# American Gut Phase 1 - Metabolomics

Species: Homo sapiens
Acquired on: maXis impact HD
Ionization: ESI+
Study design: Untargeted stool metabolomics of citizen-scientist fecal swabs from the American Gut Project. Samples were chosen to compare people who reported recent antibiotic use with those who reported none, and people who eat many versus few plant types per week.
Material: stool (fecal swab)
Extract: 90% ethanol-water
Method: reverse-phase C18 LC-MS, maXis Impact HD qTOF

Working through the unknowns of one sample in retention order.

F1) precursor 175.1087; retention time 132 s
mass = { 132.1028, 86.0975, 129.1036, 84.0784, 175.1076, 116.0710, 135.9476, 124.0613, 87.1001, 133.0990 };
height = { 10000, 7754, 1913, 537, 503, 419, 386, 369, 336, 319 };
ion = ["C6H14NO2+ (HNCO lost)", "C5H12N+ (C2H3NO3 lost)", "C6H13N2O+ (CH2O2 lost)", "", "C7H15N2O3+ (precursor)", "C5H10NO2+ (C2H5NO lost)", "", "", "", ""]
Ion C7H15N2O3+, likely [M+H]+ of C7H14N2O3; structure open. Likely class: Carboxylic acids and derivatives. This scan alone may not settle the call. Estimated probability 0.87.
Chance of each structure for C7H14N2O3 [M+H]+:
CC(C)CC(NC(N)=O)C(=O)O: 0.35
2-(carbamoylamino)-3-methylpentanoic acid, CCC(C)C(NC(N)=O)C(=O)O: 0.07
none of these: 0.58

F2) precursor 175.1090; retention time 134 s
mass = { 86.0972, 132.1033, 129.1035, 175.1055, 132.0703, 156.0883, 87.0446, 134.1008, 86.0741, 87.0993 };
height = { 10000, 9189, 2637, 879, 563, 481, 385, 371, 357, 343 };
ion = ["C5H12N+ (C2H3NO3 lost)", "C6H14NO2+ (HNCO lost)", "C6H13N2O+ (CH2O2 lost)", "", "", "", "", "", "", ""]
Ion C7H15N2O3+, likely [M+H]+ of C7H14N2O3; structure open. This scan alone may not settle the call. Estimated probability 0.76.
Chance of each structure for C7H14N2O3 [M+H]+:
CC(C)CC(NC(N)=O)C(=O)O: 0.31
2-(carbamoylamino)-3-methylpentanoic acid, CCC(C)C(NC(N)=O)C(=O)O: 0.06
none of these: 0.63

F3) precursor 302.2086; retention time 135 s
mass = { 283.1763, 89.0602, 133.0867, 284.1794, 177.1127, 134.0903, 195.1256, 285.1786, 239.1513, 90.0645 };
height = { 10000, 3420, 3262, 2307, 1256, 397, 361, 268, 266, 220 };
Probably not a sample metabolite as such: magnesium adduct ion, MgC16H31O2Na+. Estimated probability 0.53.

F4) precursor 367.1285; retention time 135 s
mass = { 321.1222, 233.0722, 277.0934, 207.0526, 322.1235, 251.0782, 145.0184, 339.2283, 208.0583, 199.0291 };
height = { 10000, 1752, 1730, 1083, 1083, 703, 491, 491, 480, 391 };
ion = ["C19H17N2O3+ (CH2O2 lost)", "C15H9N2O+ (C5H10O4 lost)", "", "", "", "", "", "", "", ""]
Ion formula probably C20H19N2O5+. This scan alone may not settle the call. Estimated probability 0.68.

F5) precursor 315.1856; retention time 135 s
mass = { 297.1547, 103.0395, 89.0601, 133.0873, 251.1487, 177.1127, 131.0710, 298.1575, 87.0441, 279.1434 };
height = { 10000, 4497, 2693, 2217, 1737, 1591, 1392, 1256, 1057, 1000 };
Probably not a sample metabolite as such: magnesium adduct ion, MgC15H31O3S+. Estimated probability 0.50.

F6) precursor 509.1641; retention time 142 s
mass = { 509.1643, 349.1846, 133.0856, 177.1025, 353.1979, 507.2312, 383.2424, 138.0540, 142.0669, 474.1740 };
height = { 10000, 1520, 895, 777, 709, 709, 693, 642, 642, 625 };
Fragments with one fitting formula: 142.0669 C10H8N+. No formula scored well. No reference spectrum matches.

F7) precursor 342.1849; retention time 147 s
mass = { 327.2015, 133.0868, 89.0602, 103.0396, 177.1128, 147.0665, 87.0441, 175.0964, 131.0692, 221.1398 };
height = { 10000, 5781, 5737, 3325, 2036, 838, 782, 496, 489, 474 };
Probably not a sample metabolite as such: magnesium adduct ion, MgC18H28N3S+. Estimated probability 0.64.

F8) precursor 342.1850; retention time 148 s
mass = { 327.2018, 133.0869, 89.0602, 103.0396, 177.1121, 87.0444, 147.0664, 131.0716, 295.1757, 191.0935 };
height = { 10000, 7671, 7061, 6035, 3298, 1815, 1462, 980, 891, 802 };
Probably not a sample metabolite as such: magnesium adduct ion, MgC18H28N3S+. Estimated probability 0.64.

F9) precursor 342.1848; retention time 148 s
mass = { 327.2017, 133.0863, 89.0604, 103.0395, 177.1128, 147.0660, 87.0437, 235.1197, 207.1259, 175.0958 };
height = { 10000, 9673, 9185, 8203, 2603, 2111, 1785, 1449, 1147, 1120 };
Probably not a sample metabolite as such: magnesium adduct ion, MgC18H28N3S+. Estimated probability 0.64.

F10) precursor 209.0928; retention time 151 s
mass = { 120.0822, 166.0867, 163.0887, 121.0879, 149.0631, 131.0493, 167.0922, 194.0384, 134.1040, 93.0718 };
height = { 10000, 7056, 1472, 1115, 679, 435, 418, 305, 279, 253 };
ion = ["C8H10N+ phenylalanine immonium", "C9H12NO2+ (HNCO lost)", "C9H11N2O+ (CH2O2 lost)", "", "", "C9H7O+ (CH6N2O2 lost)", "", "", "", ""]
Likely N-carbamoylphenylalanine, NC(=O)NC(Cc1ccccc1)C(=O)O (C10H12N2O3, [M+H]+). Likely class: Carboxylic acids and derivatives. Estimated probability 0.75.
Chance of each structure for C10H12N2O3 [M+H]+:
N-carbamoylphenylalanine, NC(=O)NC(Cc1ccccc1)C(=O)O: 0.75
none of these: 0.25

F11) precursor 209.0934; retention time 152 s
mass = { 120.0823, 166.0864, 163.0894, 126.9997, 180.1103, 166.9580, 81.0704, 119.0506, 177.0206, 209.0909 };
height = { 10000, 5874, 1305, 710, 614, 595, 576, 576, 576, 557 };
Mass differences fit CH2O2 to 163.0894. Formula candidates: C10H13N2O3+, score 0.87. If right, neutral C10H12N2O3, [M+H]+. Assuming C10H13N2O3+: fragments: 166.0864 C9H12NO2+, 120.0823 C8H10N+, 119.0506 C8H7O+, 81.0704 C6H9+. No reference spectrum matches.

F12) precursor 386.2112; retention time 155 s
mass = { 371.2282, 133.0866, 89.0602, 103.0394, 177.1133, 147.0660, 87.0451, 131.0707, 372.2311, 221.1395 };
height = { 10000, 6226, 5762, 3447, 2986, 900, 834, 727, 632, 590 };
Probably not a sample metabolite as such: magnesium adduct ion, MgC13H34N2O9+. Estimated probability 0.74.

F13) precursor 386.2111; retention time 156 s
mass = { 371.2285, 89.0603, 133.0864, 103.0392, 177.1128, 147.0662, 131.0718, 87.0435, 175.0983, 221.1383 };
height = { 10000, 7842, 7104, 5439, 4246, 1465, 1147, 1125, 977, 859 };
Probably not a sample metabolite as such: magnesium adduct ion, MgC13H34N2O9+. This scan alone may not settle the call. Estimated probability 0.73.

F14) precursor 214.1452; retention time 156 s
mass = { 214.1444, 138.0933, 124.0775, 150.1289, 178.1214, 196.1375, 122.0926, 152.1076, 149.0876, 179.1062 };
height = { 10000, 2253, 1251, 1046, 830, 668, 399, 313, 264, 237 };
ion = ["C11H20NO3+ (precursor)", "C8H12NO+ (C3H8O2 lost)", "C7H10NO+ (C4H10O2 lost)", "C10H16N+ (CH2O2 + H2O lost)", "", "", "", "C9H14NO+ (C2H6O2 lost)", "", "C11H15O2+ (H2O + NH3 lost)"]
Ion formula probably C11H20NO3+. This scan alone may not settle the call. Estimated probability 0.85.

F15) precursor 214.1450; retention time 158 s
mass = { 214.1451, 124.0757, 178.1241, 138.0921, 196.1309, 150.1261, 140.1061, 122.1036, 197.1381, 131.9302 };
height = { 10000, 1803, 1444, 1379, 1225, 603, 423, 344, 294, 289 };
ion = ["C11H20NO3+ (precursor)", "C7H10NO+ (C4H10O2 lost)", "C11H16NO+ (2 H2O lost)", "C8H12NO+ (C3H8O2 lost)", "", "", "", "", "", ""]
Ion formula probably C11H20NO3+. This scan alone may not settle the call. Estimated probability 0.85.

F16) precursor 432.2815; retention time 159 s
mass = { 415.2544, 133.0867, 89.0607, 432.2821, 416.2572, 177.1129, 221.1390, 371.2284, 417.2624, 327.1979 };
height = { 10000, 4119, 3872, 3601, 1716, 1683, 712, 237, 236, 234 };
ion = ["C18H39O10+ (NH3 lost)", "", "C4H9O2+ (piece *CCOCCO)", "C18H42NO10+ (precursor)", "", "C8H17O4+ (piece *CCOCCOCCOCCO)", "C10H21O5+ (piece *CCOCCOCCOCCOCCO)", "", "", ""]
Likely Nonaethylene glycol, OCCOCCOCCOCCOCCOCCOCCOCCOCCO (C18H38O10, [M+NH4]+). Likely class: Organooxygen compounds. Estimated probability 0.87.
Chance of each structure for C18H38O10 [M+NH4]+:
Nonaethylene glycol, OCCOCCOCCOCCOCCOCCOCCOCCOCCO: 0.87
none of these: 0.13

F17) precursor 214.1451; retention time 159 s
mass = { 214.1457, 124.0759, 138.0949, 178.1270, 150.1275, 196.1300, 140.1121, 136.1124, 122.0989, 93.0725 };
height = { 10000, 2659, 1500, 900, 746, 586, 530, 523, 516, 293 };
Ion formula probably C11H20NO3+. This scan alone may not settle the call.

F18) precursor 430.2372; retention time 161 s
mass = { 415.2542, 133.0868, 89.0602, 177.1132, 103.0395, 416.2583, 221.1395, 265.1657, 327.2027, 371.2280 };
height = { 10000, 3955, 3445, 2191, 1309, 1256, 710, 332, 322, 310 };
Fragments with one fitting formula: 103.0395 C4H7O3+, 89.0602 C4H9O2+. Often a marker: 89.0602 (polyethylene glycol unit); isomers are possible. No formula scored well. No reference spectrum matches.

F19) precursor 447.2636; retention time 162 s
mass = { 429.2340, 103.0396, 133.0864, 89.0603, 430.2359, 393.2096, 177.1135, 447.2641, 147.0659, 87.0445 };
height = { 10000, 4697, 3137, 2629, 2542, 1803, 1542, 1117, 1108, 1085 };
Fragments with one fitting formula: 103.0396 C4H7O3+, 89.0603 C4H9O2+, 87.0445 C4H7O2+. Often a marker: 89.0603 (polyethylene glycol unit); isomers are possible. Formula candidates: C20H39N4O5S+, score 0.36. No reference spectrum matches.

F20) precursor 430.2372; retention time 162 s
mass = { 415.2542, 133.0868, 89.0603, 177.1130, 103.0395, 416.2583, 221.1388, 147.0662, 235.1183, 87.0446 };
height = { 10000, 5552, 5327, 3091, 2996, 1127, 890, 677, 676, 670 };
Fragments with one fitting formula: 103.0395 C4H7O3+, 89.0603 C4H9O2+, 87.0446 C4H7O2+. Often a marker: 89.0603 (polyethylene glycol unit); isomers are possible. No formula scored well. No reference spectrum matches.

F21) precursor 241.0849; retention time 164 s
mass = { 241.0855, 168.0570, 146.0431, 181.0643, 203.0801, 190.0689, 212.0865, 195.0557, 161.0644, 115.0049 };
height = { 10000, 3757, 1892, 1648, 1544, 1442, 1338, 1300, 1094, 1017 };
Mass differences fit C2H4O2 to 181.0643. No formula scored well. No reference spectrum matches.

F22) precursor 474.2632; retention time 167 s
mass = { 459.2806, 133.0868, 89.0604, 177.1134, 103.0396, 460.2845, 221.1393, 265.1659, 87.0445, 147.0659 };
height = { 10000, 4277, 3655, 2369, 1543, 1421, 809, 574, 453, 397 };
Fragments with one fitting formula: 103.0396 C4H7O3+, 89.0604 C4H9O2+. Often a marker: 89.0604 (polyethylene glycol unit); isomers are possible. No formula scored well. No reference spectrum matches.

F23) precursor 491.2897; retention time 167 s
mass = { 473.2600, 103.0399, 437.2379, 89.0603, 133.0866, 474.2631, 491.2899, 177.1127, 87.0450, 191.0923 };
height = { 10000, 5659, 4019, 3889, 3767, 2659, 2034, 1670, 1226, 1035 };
Fragments with one fitting formula: 89.0603 C4H9O2+, 87.0450 C4H7O2+. Often a marker: 89.0603 (polyethylene glycol unit); isomers are possible. Formula candidates: C23H44N2O7P+, score 0.20; C22H43N4O6S+, score 0.17. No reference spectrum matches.

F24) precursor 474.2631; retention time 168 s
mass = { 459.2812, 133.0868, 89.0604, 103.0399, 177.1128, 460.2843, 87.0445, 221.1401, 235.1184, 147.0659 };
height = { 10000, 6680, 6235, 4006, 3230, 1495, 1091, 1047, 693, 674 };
Fragments with one fitting formula: 89.0604 C4H9O2+, 87.0445 C4H7O2+. Often a marker: 89.0604 (polyethylene glycol unit); isomers are possible. No formula scored well. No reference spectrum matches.

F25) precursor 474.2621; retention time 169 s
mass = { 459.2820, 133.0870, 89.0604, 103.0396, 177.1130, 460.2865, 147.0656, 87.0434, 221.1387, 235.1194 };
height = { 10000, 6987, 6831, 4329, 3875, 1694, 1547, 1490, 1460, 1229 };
Fragments with one fitting formula: 103.0396 C4H7O3+, 89.0604 C4H9O2+, 87.0434 C4H7O2+. Often a marker: 89.0604 (polyethylene glycol unit); isomers are possible. No formula scored well. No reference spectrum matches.

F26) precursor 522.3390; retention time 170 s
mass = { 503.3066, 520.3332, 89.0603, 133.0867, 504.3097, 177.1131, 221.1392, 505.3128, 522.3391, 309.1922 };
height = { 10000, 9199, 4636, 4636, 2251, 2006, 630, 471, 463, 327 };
Fragments with one fitting formula: 89.0603 C4H9O2+. Often a marker: 89.0603 (polyethylene glycol unit); isomers are possible. Formula candidates: C29H48NO7+, score 0.13. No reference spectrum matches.

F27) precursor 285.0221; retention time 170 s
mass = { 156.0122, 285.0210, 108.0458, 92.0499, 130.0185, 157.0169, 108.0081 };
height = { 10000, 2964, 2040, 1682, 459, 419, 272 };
ion = ["C6H6NO2S+ (piece *S(=O)(=O)c1ccc(N)cc1)", "C10H10ClN4O2S+ (precursor)", "C6H6NO+ (C4H4ClN3OS lost)", "C6H6N+ (piece *c1ccc(N)cc1)", "C4H5ClN3+ (piece *Nc1ccc(Cl)nn1)", "", ""]
Likely Sulfachloropyridazine, Nc1ccc(S(=O)(=O)Nc2ccc(Cl)nn2)cc1 (C10H9ClN4O2S, [M+H]+). Estimated probability 0.90.
Chance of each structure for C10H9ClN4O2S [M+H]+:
Sulfachloropyridazine, Nc1ccc(S(=O)(=O)Nc2ccc(Cl)nn2)cc1: 0.90
Sulfaclozine, Nc1ccc(S(=O)(=O)Nc2cncc(Cl)n2)cc1: 0.04
none of these: 0.06

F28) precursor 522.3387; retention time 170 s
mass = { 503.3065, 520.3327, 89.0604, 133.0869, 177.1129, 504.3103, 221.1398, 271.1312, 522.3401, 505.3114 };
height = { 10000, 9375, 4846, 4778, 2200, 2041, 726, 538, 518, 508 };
Fragments with one fitting formula: 89.0604 C4H9O2+. Often a marker: 89.0604 (polyethylene glycol unit); isomers are possible. Formula candidates: C29H48NO7+, score 0.09. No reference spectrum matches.

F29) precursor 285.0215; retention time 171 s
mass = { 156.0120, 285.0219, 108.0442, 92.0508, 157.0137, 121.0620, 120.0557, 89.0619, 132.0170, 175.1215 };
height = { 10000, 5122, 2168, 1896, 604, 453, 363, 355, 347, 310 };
ion = ["C6H6NO2S+ (piece *S(=O)(=O)c1ccc(N)cc1)", "C10H10ClN4O2S+ (precursor)", "C6H6NO+ (C4H4ClN3OS lost)", "C6H6N+ (piece *c1ccc(N)cc1)", "", "", "", "", "", ""]
Likely Sulfachloropyridazine, Nc1ccc(S(=O)(=O)Nc2ccc(Cl)nn2)cc1 (C10H9ClN4O2S, [M+H]+). Likely class: Benzene and substituted derivatives. Estimated probability 0.88.
Chance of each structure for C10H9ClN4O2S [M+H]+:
Sulfachloropyridazine, Nc1ccc(S(=O)(=O)Nc2ccc(Cl)nn2)cc1: 0.88
Sulfaclozine, Nc1ccc(S(=O)(=O)Nc2cncc(Cl)n2)cc1: 0.04
none of these: 0.08

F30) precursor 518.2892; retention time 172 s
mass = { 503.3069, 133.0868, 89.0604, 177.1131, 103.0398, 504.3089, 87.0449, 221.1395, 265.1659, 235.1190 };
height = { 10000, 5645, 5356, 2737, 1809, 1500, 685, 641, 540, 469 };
Fragments with one fitting formula: 103.0398 C4H7O3+, 89.0604 C4H9O2+, 87.0449 C4H7O2+. Often a marker: 89.0604 (polyethylene glycol unit); isomers are possible. No formula scored well. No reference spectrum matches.

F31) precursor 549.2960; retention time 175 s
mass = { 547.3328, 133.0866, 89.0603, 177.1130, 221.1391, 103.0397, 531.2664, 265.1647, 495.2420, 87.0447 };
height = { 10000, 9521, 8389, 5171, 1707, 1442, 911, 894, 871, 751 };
Fragments with one fitting formula: 103.0397 C4H7O3+, 89.0603 C4H9O2+, 87.0447 C4H7O2+. Often a marker: 89.0603 (polyethylene glycol unit); isomers are possible. No formula scored well. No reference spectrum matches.

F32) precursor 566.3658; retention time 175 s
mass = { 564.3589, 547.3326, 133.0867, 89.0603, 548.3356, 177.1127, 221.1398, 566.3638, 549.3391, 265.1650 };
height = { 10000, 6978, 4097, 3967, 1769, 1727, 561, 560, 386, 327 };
Fragments with one fitting formula: 89.0603 C4H9O2+. Often a marker: 89.0603 (polyethylene glycol unit); isomers are possible. Formula candidates: C31H52NO8+, score 0.10. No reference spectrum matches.

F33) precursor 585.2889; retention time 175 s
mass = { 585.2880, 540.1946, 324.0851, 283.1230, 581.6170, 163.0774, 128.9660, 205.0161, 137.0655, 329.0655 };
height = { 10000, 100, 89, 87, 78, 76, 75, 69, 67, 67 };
Ion formula probably C24H50KO13+. This scan alone may not settle the call.

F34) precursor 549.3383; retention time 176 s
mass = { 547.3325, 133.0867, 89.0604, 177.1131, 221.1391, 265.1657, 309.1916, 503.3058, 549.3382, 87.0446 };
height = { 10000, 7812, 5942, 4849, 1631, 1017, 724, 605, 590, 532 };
Fragments with one fitting formula: 89.0604 C4H9O2+, 87.0446 C4H7O2+. Often a marker: 89.0604 (polyethylene glycol unit); isomers are possible. No formula scored well. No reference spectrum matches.
